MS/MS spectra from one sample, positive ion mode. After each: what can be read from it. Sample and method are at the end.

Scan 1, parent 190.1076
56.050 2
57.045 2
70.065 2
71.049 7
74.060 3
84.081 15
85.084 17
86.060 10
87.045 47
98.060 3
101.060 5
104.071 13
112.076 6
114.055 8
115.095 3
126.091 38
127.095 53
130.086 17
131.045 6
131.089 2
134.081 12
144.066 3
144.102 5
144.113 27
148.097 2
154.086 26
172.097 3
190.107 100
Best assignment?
Composition C8H16NO4+; not identified further. Confidence 1.00. RT 70 s. Energy setting: 30.
Assigned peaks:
56.050: C3H6N+
70.065: C4H8N+
71.049: C4H7O+
74.060: C3H8NO+
84.081: C5H10N+
86.060: C4H8NO+
87.045: C4H7O2+
98.060: C5H8NO+ loss of C3H8O3
101.060: C5H9O2+ loss of C3H7NO2
104.071: C4H10NO2+ loss of C4H6O2
112.076: C6H10NO+ loss of C2H6O3
114.055: C5H8NO2+ loss of C3H8O2
126.091: C7H12NO+ loss of CH2O2 + H2O
130.086: C6H12NO2+ loss of C2H4O2
134.081: C5H12NO3+ loss of C3H4O
144.066: C6H10NO3+ loss of C2H6O
144.102: C7H14NO2+ loss of CH2O2
148.097: C6H14NO3+ loss of C2H2O
154.086: C8H12NO2+ loss of 2 H2O
172.097: C8H14NO3+ loss of H2O
190.107: C8H16NO4+ precursor

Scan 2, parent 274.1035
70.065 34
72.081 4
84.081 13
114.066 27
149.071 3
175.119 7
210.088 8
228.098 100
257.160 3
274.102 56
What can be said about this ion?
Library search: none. Formula candidates: C10H16N3O6+ 0.97. If right, neutral C10H15N3O6, [M+H]+. If C10H16N3O6+: fragment formulas: 228.098 C9H14N3O4+, 210.088 C9H12N3O3+, 114.066 C4H8N3O+, 84.081 C5H10N+, 70.065 C4H8N+. Losses from the precursor: CH2O2 to 228.098. The spectrum may be mixed. RT 83 s. Energy setting: 30.

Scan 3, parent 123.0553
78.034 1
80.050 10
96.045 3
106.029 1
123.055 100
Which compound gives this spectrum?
Likely Nicotinamide, NC(=O)c1cccnc1 (C6H6N2O, [M+H]+). Confidence 0.90. RT 85 s. Energy setting: 30.
Chance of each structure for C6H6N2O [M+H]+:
Nicotinamide, NC(=O)c1cccnc1: 0.90
none of these: 0.10
Assigned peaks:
78.034: C5H4N+ loss of CH3NO
80.050: C5H6N+ loss of HNCO
96.045: C5H6NO+ loss of HCN
106.029: C6H4NO+ loss of NH3
123.055: C6H7N2O+ precursor

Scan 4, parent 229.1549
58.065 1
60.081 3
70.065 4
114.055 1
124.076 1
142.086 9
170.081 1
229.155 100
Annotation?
Likely Tmap, CC(C(=O)N1CCCC1C(=O)[O-])[N+](C)(C)C (C11H21N2O3, [M]+). Confidence 0.71. RT 85 s. Energy setting: 30.
Chance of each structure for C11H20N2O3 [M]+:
Tmap, CC(C(=O)N1CCCC1C(=O)[O-])[N+](C)(C)C: 0.71
none of these: 0.29
Assigned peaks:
58.065: C3H8N+
60.081: C3H10N+ protonated trimethylamine
70.065: C4H8N+ pyrrolinium (proline/pyrrolidine immonium)
114.055: C5H8NO2+
124.076: C7H10NO+
142.086: C7H12NO2+ loss of C4H9NO
170.081: C8H12NO3+ loss of C3H9N
229.155: C11H21N2O3+ precursor

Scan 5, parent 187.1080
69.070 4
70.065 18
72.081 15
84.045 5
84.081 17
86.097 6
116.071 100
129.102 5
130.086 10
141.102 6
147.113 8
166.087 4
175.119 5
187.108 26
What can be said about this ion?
[M+H]+ of C8H14N2O3; probably Alanyl-proline, CC(N)C(=O)N1CCCC1C(=O)O or a near isomer. Confidence 0.75. RT 85 s. Energy setting: 30.
Chance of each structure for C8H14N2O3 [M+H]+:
Alanyl-proline, CC(N)C(=O)N1CCCC1C(=O)O: 0.75
none of these: 0.25
Assigned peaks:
70.065: C4H8N+
72.081: C4H10N+
84.045: C4H6NO+
84.081: C5H10N+
86.097: C5H12N+
116.071: C5H10NO2+ loss of C3H5NO
129.102: C6H13N2O+ loss of C2H2O2
130.086: C6H12NO2+ loss of C2H3NO
141.102: C7H13N2O+ loss of CH2O2
187.108: C8H15N2O3+ precursor

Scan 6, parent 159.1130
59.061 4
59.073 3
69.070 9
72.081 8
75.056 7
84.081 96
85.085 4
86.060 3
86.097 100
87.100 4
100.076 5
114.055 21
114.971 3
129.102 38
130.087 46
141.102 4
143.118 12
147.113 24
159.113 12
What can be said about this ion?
Likely multiply charged ion. Another ion of the same compound would help confirm this. Confidence 0.90. RT 85 s. Energy setting: 30.

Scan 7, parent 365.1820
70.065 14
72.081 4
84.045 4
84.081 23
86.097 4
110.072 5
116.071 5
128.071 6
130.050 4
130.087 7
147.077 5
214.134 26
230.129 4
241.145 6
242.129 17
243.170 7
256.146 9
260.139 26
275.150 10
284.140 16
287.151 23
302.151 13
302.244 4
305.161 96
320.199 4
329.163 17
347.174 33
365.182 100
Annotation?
Ion C17H25N4O5+, likely [M+H]+ of C17H24N4O5; structure open. Confidence 0.78. RT 89 s. Energy setting: 30.
Assigned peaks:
70.065: C4H8N+
84.045: C4H6NO+
84.081: C5H10N+
86.097: C5H12N+
110.072: C5H8N3+
116.071: C5H10NO2+
128.071: C6H10NO2+
130.050: C5H8NO3+
130.087: C6H12NO2+
147.077: C5H11N2O3+
214.134: C13H16N3+
230.129: C13H16N3O+
241.145: C14H17N4+
242.129: C14H16N3O+
256.146: C15H18N3O+
260.139: C14H18N3O2+
275.150: C14H19N4O2+ loss of C3H6O3
284.140: C16H18N3O2+ loss of CH7NO3
287.151: C15H19N4O2+ loss of C2H6O3
305.161: C15H21N4O3+ loss of C2H4O2
365.182: C17H25N4O5+ precursor

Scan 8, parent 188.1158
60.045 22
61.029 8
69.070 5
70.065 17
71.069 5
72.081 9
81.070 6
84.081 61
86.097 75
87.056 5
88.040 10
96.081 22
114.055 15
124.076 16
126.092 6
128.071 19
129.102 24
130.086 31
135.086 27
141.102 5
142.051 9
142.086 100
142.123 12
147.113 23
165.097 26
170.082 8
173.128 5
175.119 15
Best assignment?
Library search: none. Formula: undetermined. Fragments with one fitting formula: 147.113 C6H15N2O2+, 142.123 C8H16NO+, 142.086 C7H12NO2+, 141.102 C7H13N2O+, 130.086 C6H12NO2+, 129.102 C6H13N2O+, 128.071 C6H10NO2+, 126.092 C7H12NO+, 114.055 C5H8NO2+, 96.081 C6H10N+, 87.056 C3H7N2O+, 86.097 C5H12N+, 84.081 C5H10N+, 81.070 C6H9+, 72.081 C4H10N+, 70.065 C4H8N+, 69.070 C5H9+. Commonly read as 86.097 (leucine or isoleucine immonium), 84.081 (lysine or pipecolate immonium), 70.065 (proline immonium), though other structures fit. The spectrum may be mixed. RT 89 s. Energy setting: 30.

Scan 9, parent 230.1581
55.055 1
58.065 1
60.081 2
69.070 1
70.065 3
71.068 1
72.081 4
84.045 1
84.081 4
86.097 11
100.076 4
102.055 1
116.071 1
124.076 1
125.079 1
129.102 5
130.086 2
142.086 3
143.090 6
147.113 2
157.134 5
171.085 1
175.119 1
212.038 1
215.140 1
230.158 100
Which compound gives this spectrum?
Tentatively Tmap, CC(C(=O)N1CCCC1C(=O)[O-])[N+](C)(C)C (C11H21N2O3, [M]+). The selected precursor is its M+1 isotope peak. Confidence 0.65. RT 90 s. Energy setting: 30.

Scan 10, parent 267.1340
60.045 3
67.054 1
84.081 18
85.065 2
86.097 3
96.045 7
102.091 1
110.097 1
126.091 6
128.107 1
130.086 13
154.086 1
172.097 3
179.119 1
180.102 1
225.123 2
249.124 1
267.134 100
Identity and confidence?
Ion C13H19N2O4+, likely [M+H]+ of C13H18N2O4; structure open. Likely class: Carboxylic acids and derivatives. Confidence 0.73. RT 90 s. Energy setting: 30.
Chance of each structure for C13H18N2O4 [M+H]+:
CC(=O)NC(CCCCn1ccc(=O)cc1)C(=O)O (in silico): 0.12
CC(=O)NC(CCCC[n+]1cccc(O)c1)C(=O)[O-] (in silico): 0.03
none of these: 0.85
Assigned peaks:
60.045: C2H6NO+
84.081: C5H10N+
85.065: C5H9O+
86.097: C5H12N+
96.045: C5H6NO+
102.091: C5H12NO+
110.097: C7H12N+
126.091: C7H12NO+
128.107: C7H14NO+
130.086: C6H12NO2+
154.086: C8H12NO2+
172.097: C8H14NO3+ loss of C5H5NO
225.123: C11H17N2O3+ loss of C2H2O
267.134: C13H19N2O4+ precursor

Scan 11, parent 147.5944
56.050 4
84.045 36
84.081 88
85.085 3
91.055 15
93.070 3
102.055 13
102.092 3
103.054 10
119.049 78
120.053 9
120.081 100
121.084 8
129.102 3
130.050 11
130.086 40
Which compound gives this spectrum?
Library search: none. Formula: undetermined. The spectrum may be mixed. RT 90 s. Energy setting: 30.

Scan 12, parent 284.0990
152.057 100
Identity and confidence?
Composition C10H14N5O5+; not identified further. A better scan would help confirm this. Confidence 0.97. RT 90 s. Energy setting: 30.
Chance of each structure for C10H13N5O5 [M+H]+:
Guanosine, Nc1nc2c(ncn2C2OC(CO)C(O)C2O)c(=O)[nH]1: 0.32
Crotonoside, Nc1nc(O)nc2c1ncn2C1OC(CO)C(O)C1O: 0.04
none of these: 0.64
Assigned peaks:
152.057: C5H6N5O+

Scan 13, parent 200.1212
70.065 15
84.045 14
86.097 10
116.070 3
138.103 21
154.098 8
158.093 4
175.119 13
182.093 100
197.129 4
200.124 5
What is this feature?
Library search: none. Formula: undetermined. Fragments with one fitting formula: 138.103 C7H12N3+, 86.097 C5H12N+, 70.065 C4H8N+. Commonly read as 70.065 (proline immonium), though other structures fit. The spectrum may be mixed. RT 93 s. Energy setting: 30.

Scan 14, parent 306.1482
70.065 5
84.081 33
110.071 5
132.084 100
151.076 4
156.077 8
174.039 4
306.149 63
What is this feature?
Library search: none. Formula candidates: C12H24N3O4S+ 0.70. If right, neutral C12H23N3O4S, [M+H]+. If C12H24N3O4S+: peaks explained: 156.077 C6H10N3O2+, 132.084 C6H14NS+, 110.071 C5H8N3+, 84.081 C5H10N+, 70.065 C4H8N+. RT 94 s. Energy setting: 30.

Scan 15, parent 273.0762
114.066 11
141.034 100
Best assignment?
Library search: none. Formula candidates: C7H19N2O5P2+ 0.12. Losses from the precursor: C5H8O4 to 141.034. Fragments with one fitting formula: 114.066 C4H8N3O+. RT 95 s. Energy setting: 30.

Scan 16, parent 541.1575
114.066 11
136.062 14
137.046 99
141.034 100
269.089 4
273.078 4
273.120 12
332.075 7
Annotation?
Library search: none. Formula: undetermined. Fragments with one fitting formula: 137.046 C5H5N4O+, 136.062 C5H6N5+, 114.066 C4H8N3O+. RT 95 s. Energy setting: 30.

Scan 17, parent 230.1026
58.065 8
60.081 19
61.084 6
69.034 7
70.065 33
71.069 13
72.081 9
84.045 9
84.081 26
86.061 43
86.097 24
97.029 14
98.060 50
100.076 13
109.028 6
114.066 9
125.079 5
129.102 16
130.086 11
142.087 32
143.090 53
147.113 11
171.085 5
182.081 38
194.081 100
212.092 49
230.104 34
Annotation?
Ion formula probably C10H16NO5+. Confidence 0.76. The spectrum may be mixed. RT 96 s. Energy setting: 30.
Assigned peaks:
58.065: C3H8N+
60.081: C3H10N+
69.034: C4H5O+
70.065: C4H8N+
72.081: C4H10N+
84.045: C4H6NO+
84.081: C5H10N+
86.061: C4H8NO+
86.097: C5H12N+
97.029: C5H5O2+
98.060: C5H8NO+
100.076: C5H10NO+
109.028: C6H5O2+
130.086: C6H12NO2+
142.087: C7H12NO2+ loss of C3H4O3
182.081: C9H12NO3+ loss of CH4O2
194.081: C10H12NO3+ loss of 2 H2O
212.092: C10H14NO4+ loss of H2O
230.104: C10H16NO5+ precursor

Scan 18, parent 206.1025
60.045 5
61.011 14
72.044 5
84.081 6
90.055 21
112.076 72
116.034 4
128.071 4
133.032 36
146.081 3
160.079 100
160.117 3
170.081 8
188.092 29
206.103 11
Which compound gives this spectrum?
Ion C8H16NO5+, likely [M+H]+ of C8H15NO5; structure open. The spectrum may be mixed. RT 99 s. Energy setting: 30.

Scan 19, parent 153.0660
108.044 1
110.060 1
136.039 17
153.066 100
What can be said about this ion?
Ion C7H9N2O2+, likely [M+H]+ of C7H8N2O2; structure open. Confidence 0.78. RT 102 s. Energy setting: 30.
Chance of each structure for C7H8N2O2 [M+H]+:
N1-Methyl-4-pyridone-3-carboxamide, Cn1ccc(=O)c(C(N)=O)c1: 0.33
2-methyl-4-oxo-3H-pyridine-5-carboxamide, CC1=NC=C(C(N)=O)C(=O)C1: 0.05
none of these: 0.62
Assigned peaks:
110.060: C6H8NO+ loss of HNCO
136.039: C7H6NO2+ loss of NH3
153.066: C7H9N2O2+ precursor

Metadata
Instrument: Thermo Q Exactive Orbitrap
Run type: pooled QC
Sample metadata: chromatography: Reversed phase; Thermo Hypersil GOLD aQ (100 x 2.1mm,1.9um); material: Feces
Dataset: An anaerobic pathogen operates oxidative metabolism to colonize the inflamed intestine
